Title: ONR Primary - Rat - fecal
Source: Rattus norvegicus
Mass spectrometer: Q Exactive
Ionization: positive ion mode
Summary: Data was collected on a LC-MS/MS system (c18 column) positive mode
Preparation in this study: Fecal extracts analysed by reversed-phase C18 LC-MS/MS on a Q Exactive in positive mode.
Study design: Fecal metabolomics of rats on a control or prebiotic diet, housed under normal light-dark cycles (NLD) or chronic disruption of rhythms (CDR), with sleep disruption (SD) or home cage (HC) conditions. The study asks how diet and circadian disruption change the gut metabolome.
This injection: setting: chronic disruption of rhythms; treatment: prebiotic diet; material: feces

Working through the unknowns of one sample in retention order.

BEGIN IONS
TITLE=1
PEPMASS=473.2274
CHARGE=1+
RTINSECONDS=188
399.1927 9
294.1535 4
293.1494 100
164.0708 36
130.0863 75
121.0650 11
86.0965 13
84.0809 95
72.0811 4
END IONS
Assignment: By mass alone: 130.0863 C6H12NO2+, 121.0650 C8H9O+, 86.0965 C5H12N+, 84.0809 C5H10N+. Commonly read as 84.0809 (lysine or pipecolate immonium), though other structures fit. Formula candidates: C25H33N2O7+ (score 0.22, explains 90%). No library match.

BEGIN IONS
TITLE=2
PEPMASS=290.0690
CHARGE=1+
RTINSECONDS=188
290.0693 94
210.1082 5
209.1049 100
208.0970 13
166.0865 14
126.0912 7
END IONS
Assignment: Formula candidates: C11H16NO6S+ (score 0.81, explains 77%). Top candidate: [M+H]+ of C11H15NO6S. Assuming C11H16NO6S+: fragments: 208.0970 C11H14NO3+, 166.0865 C9H12NO2+, 126.0912 C7H12NO+. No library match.

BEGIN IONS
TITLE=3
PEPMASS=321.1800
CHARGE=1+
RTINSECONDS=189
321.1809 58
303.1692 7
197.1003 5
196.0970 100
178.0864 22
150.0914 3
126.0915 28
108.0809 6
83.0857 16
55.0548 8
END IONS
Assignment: Ion formula probably C17H25N2O4+. Confidence 0.81.
Assigned peaks: 55.0548 = C4H7+; 83.0857 = C6H11+; 108.0809 = C7H10N+; 126.0915 = C7H12NO+ loss of C10H13NO3; 178.0864 = C10H12NO2+ loss of C7H13NO2; 196.0970 = C10H14NO3+ loss of C7H11NO; 321.1809 = precursor

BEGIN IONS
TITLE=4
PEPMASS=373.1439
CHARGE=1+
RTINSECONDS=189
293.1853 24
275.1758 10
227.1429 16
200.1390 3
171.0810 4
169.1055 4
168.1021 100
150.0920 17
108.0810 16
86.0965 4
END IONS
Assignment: By mass alone: 150.0920 C9H12NO+, 108.0810 C7H10N+. Formula: undetermined. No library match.

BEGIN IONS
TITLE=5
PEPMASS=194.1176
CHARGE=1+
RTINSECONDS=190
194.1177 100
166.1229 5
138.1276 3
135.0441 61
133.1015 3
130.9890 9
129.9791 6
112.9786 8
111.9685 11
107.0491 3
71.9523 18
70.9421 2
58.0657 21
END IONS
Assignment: C11H16NO2+; most likely C11H16NO2 as [M]+. No structure assigned. Confidence 0.80.
Assigned peaks: 58.0657 = C3H8N+ loss of C8H8O2; 107.0491 = C7H7O+ loss of C4H9NO; 133.1015 = C10H13+ loss of CH3NO2; 135.0441 = C8H7O2+ loss of C3H9N; 138.1276 = C9H16N+ loss of C2O2; 166.1229 = C10H16NO+ loss of CO; 194.1177 = precursor
Chance of each structure for C11H16NO2 [M]+: 0.48 (4-carboxyphenyl)methyl-trimethylazanium, C[N+](C)(C)Cc1ccc(C(=O)O)cc1; 0.03 (3-carboxyphenyl)methyl-trimethylazanium, C[N+](C)(C)Cc1cccc(C(=O)O)c1; 0.49 not listed

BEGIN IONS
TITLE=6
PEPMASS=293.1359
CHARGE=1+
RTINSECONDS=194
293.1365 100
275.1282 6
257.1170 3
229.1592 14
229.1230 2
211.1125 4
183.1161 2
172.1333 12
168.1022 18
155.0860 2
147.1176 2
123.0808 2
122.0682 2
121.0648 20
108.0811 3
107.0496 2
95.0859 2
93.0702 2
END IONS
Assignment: By mass alone: 172.1333 C9H18NO2+, 155.0860 C12H11+, 147.1176 C11H15+, 123.0808 C8H11O+, 121.0648 C8H9O+, 108.0811 C7H10N+, 107.0496 C7H7O+, 95.0859 C7H11+, 93.0702 C7H9+. Formula: undetermined. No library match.

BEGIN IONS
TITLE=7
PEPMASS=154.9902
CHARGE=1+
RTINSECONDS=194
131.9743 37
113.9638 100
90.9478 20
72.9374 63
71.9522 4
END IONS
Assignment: Likely inorganic or metal-containing ion. Confidence 0.80.

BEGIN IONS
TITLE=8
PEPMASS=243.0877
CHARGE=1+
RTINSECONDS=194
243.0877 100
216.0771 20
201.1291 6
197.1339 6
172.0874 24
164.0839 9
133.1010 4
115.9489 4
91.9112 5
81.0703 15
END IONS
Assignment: Tentatively lumichrome, Cc1cc2nc3[nH]c(=O)[nH]c(=O)c3nc2cc1C (C12H10N4O2, [M+H]+).

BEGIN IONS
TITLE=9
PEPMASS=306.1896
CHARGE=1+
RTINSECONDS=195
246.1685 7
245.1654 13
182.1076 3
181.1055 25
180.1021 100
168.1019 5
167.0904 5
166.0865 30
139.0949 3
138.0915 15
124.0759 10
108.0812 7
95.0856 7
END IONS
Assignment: Ion formula probably C17H25N2O3+. The selected precursor is its M+1 isotope peak. Confidence 0.83.

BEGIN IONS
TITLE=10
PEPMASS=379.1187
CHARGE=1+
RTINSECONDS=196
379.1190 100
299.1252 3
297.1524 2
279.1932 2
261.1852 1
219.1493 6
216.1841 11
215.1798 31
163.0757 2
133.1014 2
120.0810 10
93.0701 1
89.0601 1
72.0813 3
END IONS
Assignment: By mass alone: 133.1014 C10H13+, 120.0810 C8H10N+, 72.0813 C4H10N+. Commonly read as 120.0810 (phenylalanine immonium), though other structures fit. Formula: undetermined. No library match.

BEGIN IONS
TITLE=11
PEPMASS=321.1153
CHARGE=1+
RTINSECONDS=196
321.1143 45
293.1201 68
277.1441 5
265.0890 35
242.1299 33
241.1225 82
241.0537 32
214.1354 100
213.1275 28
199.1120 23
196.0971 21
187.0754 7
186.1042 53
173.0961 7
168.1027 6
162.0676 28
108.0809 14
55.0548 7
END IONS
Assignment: Precursor loses CO to 293.1201. Formula candidates: C17H21O4S+ (score 0.50, explains 86%). Assuming C17H21O4S+: peaks explained: 293.1201 C16H21O3S+, 277.1441 C16H21O4+, 265.0890 C14H17O3S+, 241.1225 C16H17O2+, 241.0537 C11H13O4S+, 213.1275 C15H17O+, 199.1120 C14H15O+, 187.0754 C12H11O2+, 173.0961 C12H13O+, 55.0548 C4H7+. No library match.

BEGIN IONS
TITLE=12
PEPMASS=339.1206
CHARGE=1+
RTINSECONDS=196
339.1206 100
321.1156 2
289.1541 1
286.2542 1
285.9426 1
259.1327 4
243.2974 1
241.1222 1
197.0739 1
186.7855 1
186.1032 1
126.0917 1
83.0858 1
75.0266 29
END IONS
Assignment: Ion formula C18H20NaO5+; adduct and structure open. This ion alone may not settle the call.

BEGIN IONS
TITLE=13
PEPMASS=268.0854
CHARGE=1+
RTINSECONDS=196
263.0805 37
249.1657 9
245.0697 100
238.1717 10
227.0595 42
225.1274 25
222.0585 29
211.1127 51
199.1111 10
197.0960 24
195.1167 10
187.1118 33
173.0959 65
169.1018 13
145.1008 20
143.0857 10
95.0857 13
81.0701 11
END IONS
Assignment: Reads as calcium adduct ion (CaC11H18NO4+). Confidence 0.61.

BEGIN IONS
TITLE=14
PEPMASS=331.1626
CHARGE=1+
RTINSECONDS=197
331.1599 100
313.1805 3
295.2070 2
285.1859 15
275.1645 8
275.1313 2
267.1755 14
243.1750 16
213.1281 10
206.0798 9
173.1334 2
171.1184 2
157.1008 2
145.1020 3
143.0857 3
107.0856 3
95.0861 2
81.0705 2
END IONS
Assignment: By mass alone: 173.1334 C13H17+, 157.1008 C12H13+, 145.1020 C11H13+, 143.0857 C11H11+, 107.0856 C8H11+, 95.0861 C7H11+, 81.0705 C6H9+. Formula: undetermined. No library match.

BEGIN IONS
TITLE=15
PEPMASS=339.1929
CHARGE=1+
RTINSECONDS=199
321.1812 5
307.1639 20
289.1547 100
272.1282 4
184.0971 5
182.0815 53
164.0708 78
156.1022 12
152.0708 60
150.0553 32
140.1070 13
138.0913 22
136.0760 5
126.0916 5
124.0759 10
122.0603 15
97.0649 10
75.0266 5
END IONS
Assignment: Ion formula C20H28NaO3+; adduct and structure open. This ion alone may not settle the call. Some main peaks are unassigned, so the spectrum may be mixed.

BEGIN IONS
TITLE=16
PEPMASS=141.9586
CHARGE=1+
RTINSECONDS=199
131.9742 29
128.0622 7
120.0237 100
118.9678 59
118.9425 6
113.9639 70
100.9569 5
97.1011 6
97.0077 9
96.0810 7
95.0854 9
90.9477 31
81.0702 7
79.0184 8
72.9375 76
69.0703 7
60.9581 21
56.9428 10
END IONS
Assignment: Likely inorganic or metal-containing ion. Confidence 0.80.

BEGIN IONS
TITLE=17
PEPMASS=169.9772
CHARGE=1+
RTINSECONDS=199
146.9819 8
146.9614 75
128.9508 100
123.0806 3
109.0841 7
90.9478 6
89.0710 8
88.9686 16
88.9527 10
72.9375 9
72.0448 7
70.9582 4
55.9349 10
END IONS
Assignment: Likely inorganic or metal-containing ion. Confidence 0.80.

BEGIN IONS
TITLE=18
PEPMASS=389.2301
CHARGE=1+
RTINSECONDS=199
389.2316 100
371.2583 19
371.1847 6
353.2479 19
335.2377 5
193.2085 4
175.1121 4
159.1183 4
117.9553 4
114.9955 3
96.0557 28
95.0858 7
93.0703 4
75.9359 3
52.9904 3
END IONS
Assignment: Ion formula C21H34NaO5+; adduct and structure open. A better scan would help confirm this.

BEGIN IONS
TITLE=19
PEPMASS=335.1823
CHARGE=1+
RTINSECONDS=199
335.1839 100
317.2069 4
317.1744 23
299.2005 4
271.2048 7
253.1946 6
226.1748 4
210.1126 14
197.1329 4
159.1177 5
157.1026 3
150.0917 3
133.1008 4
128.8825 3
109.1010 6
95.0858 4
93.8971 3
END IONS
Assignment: Ion formula probably C17H28NaO5+. A better scan would help confirm this.

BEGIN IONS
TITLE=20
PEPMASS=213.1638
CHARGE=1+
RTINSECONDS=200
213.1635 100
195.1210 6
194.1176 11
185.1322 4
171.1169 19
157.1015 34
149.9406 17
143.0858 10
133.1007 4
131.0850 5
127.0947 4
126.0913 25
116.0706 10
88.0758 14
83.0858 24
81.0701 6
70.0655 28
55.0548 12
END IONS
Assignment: Precursor loses C2H4 to 185.1322, C3H6 to 171.1169, C4H8 to 157.1015. By mass alone: 171.1169 C13H15+, 157.1015 C12H13+, 143.0858 C11H11+, 133.1007 C10H13+, 83.0858 C6H11+, 81.0701 C6H9+, 55.0548 C4H7+. Formula: undetermined. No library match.

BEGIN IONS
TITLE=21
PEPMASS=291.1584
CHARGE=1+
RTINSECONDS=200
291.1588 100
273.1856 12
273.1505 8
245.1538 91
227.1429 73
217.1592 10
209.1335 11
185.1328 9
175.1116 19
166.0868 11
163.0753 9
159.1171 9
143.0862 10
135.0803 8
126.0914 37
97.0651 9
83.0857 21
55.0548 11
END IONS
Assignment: Ion formula probably C17H23O4+. Confidence 0.80.
Assigned peaks: 55.0548 = C4H7+; 83.0857 = C6H11+; 97.0651 = C6H9O+ loss of C11H14O3; 135.0803 = C9H11O+ loss of C8H12O3; 143.0862 = C11H11+ loss of C6H12O4; 159.1171 = C12H15+ loss of C5H8O4; 163.0753 = C10H11O2+ loss of C7H12O2; 175.1116 = C12H15O+ loss of C5H8O3; 185.1328 = C14H17+ loss of C3H6O4; 209.1335 = C16H17+ loss of CH6O4; 217.1592 = C15H21O+ loss of C2H2O3; 227.1429 = C16H19O+ loss of CH2O2 + H2O; 245.1538 = C16H21O2+ loss of CH2O2; 291.1588 = precursor

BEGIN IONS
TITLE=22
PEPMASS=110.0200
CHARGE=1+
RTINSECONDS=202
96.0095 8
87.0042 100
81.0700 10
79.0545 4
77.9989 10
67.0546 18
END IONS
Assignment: Reads as magnesium adduct ion (MgC2H4N3O+). A better scan would help confirm this. Confidence 0.90.

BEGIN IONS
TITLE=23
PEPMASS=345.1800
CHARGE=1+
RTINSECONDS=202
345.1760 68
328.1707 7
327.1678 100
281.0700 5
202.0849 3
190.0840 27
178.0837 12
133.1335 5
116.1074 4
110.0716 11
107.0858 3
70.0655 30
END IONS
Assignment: By mass alone: 110.0716 C5H8N3+, 70.0655 C4H8N+. Commonly read as 70.0655 (proline immonium), though other structures fit. Formula: undetermined. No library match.

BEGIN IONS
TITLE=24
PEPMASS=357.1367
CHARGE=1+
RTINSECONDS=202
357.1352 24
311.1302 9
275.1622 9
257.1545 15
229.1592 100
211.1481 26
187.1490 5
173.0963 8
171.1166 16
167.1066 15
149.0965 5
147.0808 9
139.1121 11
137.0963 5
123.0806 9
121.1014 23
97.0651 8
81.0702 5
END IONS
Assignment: C17H25O6S+; most likely C17H24O6S as [M+H]+. No structure assigned. Confidence 0.72.
Assigned peaks: 81.0702 = C6H9+; 97.0651 = C6H9O+; 121.1014 = C9H13+; 123.0806 = C8H11O+; 137.0963 = C9H13O+; 139.1121 = C9H15O+; 147.0808 = C10H11O+; 149.0965 = C10H13O+; 167.1066 = C10H15O2+ loss of C7H10O4S; 171.1166 = C13H15+ loss of C4H10O6S; 173.0963 = C12H13O+ loss of C5H12O5S; 187.1490 = C14H19+ loss of C3H6O6S; 211.1481 = C16H19+ loss of CH6O6S; 229.1592 = C16H21O+ loss of CH4O5S; 257.1545 = C17H21O2+ loss of H4O4S; 357.1352 = precursor

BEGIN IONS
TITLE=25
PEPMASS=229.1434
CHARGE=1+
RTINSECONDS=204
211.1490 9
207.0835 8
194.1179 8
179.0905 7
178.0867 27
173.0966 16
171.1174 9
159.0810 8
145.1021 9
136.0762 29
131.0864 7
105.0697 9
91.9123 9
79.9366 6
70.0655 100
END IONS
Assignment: By mass alone: 70.0655 C4H8N+. Commonly read as 70.0655 (proline immonium), though other structures fit. Formula: undetermined. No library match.
